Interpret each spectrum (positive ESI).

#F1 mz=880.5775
strong (>30%): 67.0551 [C5H7+] 79.0550 [C6H7+] 81.0706 [C6H9+] 91.0549 [C7H7+] 93.0705 [C7H9+] 95.0861 [C7H11+] 105.0704 [C8H9+] 107.0860 [C8H11+] 109.1017 [C8H13+] 119.0860 [C9H11+] 121.1015 [C9H13+] 133.1014 [C10H13+] 135.1170 [C10H15+] 147.1170 [C11H15+] 149.1328 [C11H17+] 159.1171 [C12H15+] 215.1796 [C16H23+] 271.2424 [C20H31+]
medium (5-30%): 69.0343 [C4H5O+] 69.0707 [C5H9+] 81.0342 [C5H5O+] 83.0863 [C6H11+] 85.0291 [C4H5O2+] 117.0702 [C9H9+] 123.1172 [C9H15+] 131.0857 [C10H11+] 145.1012 [C11H13+] 161.1326 [C12H17+] 163.1483 [C12H19+] 173.1331 [C13H17+] 175.1483 [C13H19+] 177.1639 [C13H21+] 187.1484 [C14H19+] 189.1639 [C14H21+] 201.1640 [C15H21+] 203.1797 [C15H23+]
ID: Likely formula C48H78O13 ([M+NH4]+, ion C48H82NO13+). Confidence 0.78. CE 27.5.

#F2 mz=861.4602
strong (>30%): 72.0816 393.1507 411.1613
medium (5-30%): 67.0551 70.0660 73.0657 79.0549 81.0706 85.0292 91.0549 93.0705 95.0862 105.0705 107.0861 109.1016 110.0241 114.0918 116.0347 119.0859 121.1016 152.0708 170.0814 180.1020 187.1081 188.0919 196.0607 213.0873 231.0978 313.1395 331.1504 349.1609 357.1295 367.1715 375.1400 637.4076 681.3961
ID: Low-mass fragments fit 170.0814 C8H12NO3+, 152.0708 C8H10NO2+, 121.1016 C9H13+, 119.0859 C9H11+, 116.0347 C4H6NO3+, 114.0918 C6H12NO+, 110.0241 C5H4NO2+, 109.1016 C8H13+, 107.0861 C8H11+, 105.0705 C8H9+, 95.0862 C7H11+, 93.0705 C7H9+, 91.0549 C7H7+, 85.0292 C4H5O2+, 81.0706 C6H9+, 79.0549 C6H7+. CE 27.5.

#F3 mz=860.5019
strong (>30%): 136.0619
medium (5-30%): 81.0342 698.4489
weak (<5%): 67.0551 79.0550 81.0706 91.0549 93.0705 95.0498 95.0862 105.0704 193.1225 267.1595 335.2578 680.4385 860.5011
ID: Mass differences fit C6H10O5 to 698.4489. Low-mass fragments fit 136.0619 C5H6N5+, 81.0342 C5H5O+. Possible markers: 136.0619 (protonated adenine). CE 27.5.

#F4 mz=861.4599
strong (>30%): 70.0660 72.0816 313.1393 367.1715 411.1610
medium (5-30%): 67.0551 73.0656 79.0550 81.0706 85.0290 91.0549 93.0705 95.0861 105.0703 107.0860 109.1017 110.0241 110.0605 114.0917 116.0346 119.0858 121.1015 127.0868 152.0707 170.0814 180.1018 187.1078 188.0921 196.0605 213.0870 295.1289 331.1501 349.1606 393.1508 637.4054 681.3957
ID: Low-mass fragments fit 170.0814 C8H12NO3+, 152.0707 C8H10NO2+, 127.0868 C6H11N2O+, 121.1015 C9H13+, 119.0858 C9H11+, 116.0346 C4H6NO3+, 114.0917 C6H12NO+, 110.0605 C6H8NO+, 110.0241 C5H4NO2+, 109.1017 C8H13+, 107.0860 C8H11+, 105.0703 C8H9+, 95.0861 C7H11+, 93.0705 C7H9+, 91.0549 C7H7+, 85.0290 C4H5O2+, 81.0706 C6H9+, 79.0550 C6H7+. CE 27.5.

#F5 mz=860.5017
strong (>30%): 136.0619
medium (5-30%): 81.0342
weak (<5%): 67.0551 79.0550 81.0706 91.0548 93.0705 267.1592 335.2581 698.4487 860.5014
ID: Low-mass fragments fit 136.0619 C5H6N5+, 81.0342 C5H5O+. Possible markers: 136.0619 (protonated adenine). CE 27.5.

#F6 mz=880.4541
strong (>30%): 71.0500 [C4H7O+] 81.0706 [C6H9+] 85.0291 [C4H5O2+] 95.0861 [C7H11+] 107.0860 [C8H11+] 109.1016 [C8H13+] 119.0858 [C9H11+]
medium (5-30%): 67.0551 [C5H7+] 69.0343 [C4H5O+] 69.0707 [C5H9+] 79.0549 [C6H7+] 83.0498 [C5H7O+] 91.0548 [C7H7+] 93.0705 [C7H9+] 97.0290 [C5H5O2+] 105.0187 [C3H5O4+] 105.0704 [C8H9+] 111.0444 [C6H7O2+] 121.1015 [C9H13+] 123.1171 [C9H15+] 127.0392 [C6H7O3+] 129.0549 [C6H9O3+] 133.1013 [C10H13+] 135.1169 [C10H15+] 145.0498 [C6H9O4+] 145.1013 [C11H13+] 147.0652 [C6H11O4+] 147.1170 [C11H15+] 149.1326 [C11H17+] 159.1170 [C12H15+] 161.1327 [C12H17+] 163.1483 [C12H19+] 175.1483 [C13H19+] 201.1638 [C15H21+] 215.1796 [C16H23+] 271.2422 [C20H31+]
ID: Likely MalonylHexsose + Hexsose-deoxyHexose + C20H32, C=CC(C)(CCC=C(C)CCC=C(C)CCC=C(C)COC1OC(COC(=O)CC(=O)O)C(O)C(O)C1O)OC1OC(CO)C(OC2OC(C)C(O)C(O)C2O)C(O)C1O or a close isomer (C41H66O19, [M+NH4]+). Likely class: Prenol lipids. Confidence 0.71. CE 27.5.

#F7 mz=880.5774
strong (>30%): 67.0551 [C5H7+] 79.0550 [C6H7+] 81.0706 [C6H9+] 91.0548 [C7H7+] 93.0705 [C7H9+] 95.0861 [C7H11+] 105.0704 [C8H9+] 107.0860 [C8H11+] 109.1016 [C8H13+] 119.0859 [C9H11+] 121.1015 [C9H13+] 133.1014 [C10H13+] 135.1169 [C10H15+] 147.1169 [C11H15+] 149.1326 [C11H17+] 159.1169 [C12H15+] 161.1327 [C12H17+] 271.2423 [C20H31+]
medium (5-30%): 69.0344 [C4H5O+] 69.0708 [C5H9+] 81.0344 [C5H5O+] 85.0291 [C4H5O2+] 117.0703 [C9H9+] 123.1171 [C9H15+] 131.0858 [C10H11+] 145.1014 [C11H13+] 163.1483 [C12H19+] 173.1326 [C13H17+] 175.1481 [C13H19+] 177.1640 [C13H21+] 189.1640 [C14H21+] 201.1638 [C15H21+] 203.1797 [C15H23+] 215.1797 [C16H23+] 359.2218 [C22H31O4+] 377.2321 [C22H33O5+]
ID: Likely formula C48H78O13 ([M+NH4]+, ion C48H82NO13+). Confidence 0.78. CE 27.5.

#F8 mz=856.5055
strong (>30%): 227.1279 [C12H19O4+]
medium (5-30%): 67.0551 [C5H7+] 79.0550 [C6H7+] 81.0342 [C5H5O+] 81.0706 [C6H9+] 91.0549 [C7H7+] 93.0705 [C7H9+] 95.0861 [C7H11+] 105.0703 [C8H9+] 107.0860 [C8H11+] 109.0288 [C6H5O2+] 109.1016 [C8H13+] 119.0860 [C9H11+] 121.1014 [C9H13+] 127.0393 [C6H7O3+] 135.1169 [C10H15+] 145.1014 [C11H13+] 163.1119 [C11H15O+] 181.1224 [C11H17O2+] 335.1491 [C18H23O6+] 353.1595 [C18H25O7+]
weak (<5%): 69.0707 [C5H9+] 83.0862 85.0291 95.0498 97.0288 107.0496 117.0703 131.0855 133.1013 [C10H13+] 147.1167 149.1327 159.1170 [C12H15+] 161.1328 271.2421 [C20H31+] 371.1700 [C18H27O8+]
ID: Likely formula C44H70O15 ([M+NH4]+, ion C44H74NO15+). Confidence 0.87. CE 27.5.

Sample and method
Source given for the study: Lycium chinense
Mass spectrometer: Q Exactive
Title: Reference metabolome of Lycium chinense, several tissues, redundant spectra removed
